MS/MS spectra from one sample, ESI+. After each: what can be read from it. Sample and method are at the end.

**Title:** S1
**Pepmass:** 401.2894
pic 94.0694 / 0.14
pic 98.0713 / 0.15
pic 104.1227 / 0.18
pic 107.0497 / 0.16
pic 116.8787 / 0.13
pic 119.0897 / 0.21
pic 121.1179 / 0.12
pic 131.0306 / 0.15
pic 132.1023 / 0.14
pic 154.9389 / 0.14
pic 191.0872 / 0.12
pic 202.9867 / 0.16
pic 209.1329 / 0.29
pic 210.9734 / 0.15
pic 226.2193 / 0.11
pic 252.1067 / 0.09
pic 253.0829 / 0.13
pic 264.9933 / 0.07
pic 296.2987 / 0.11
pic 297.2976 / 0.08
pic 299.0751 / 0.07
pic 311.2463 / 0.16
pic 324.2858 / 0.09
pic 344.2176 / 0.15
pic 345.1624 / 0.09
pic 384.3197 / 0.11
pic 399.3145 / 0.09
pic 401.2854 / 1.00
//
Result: Small ions: 132.1023 C6H14NO2+, 107.0497 C7H7O+. Observed at 415 s.

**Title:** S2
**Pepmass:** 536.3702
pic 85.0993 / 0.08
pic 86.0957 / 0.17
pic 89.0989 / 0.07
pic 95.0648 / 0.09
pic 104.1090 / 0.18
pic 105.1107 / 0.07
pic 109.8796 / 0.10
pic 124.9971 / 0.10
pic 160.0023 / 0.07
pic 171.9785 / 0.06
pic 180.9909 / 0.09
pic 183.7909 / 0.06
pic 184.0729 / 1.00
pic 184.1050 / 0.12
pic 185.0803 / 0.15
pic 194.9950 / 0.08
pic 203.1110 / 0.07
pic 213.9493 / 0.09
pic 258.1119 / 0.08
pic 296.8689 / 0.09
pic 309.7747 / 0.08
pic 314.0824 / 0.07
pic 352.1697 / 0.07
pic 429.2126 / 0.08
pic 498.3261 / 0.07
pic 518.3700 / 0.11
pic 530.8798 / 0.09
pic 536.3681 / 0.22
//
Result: Likely the lipid LPC 19:1 (C27H54NO7P, [M+H]+). Confidence 0.75. Observed at 437 s.
Peak formulas, by exact mass: 536.3681 = C27H55NO7P+ precursor; 185.0803 = C9H13O4+; 184.0729 = C5H15NO4P+; 171.9785 = C5H3NO4P+; 86.0957 = C5H12N+

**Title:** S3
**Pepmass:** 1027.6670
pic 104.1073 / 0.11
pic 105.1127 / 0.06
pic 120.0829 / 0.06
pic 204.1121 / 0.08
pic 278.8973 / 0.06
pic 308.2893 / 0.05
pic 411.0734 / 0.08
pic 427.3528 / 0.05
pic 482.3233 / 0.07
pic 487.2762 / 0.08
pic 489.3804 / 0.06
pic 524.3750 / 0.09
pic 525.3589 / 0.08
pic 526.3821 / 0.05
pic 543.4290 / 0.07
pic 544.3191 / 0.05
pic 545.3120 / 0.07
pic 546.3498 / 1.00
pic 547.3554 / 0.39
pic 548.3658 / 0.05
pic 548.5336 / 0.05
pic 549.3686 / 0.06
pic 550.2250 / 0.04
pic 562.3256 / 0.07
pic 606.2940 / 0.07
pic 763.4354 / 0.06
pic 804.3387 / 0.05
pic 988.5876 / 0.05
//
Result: Small ions: 105.1127 C3H13N4+, 104.1073 C5H14NO+. Observed at 448 s.

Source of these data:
Source: Mus musculus
Instrument: maXis
Genotype: germ free
Method: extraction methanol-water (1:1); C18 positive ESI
Health: healthy
Sex: female
Extract: methanol-water (1:1)
Project: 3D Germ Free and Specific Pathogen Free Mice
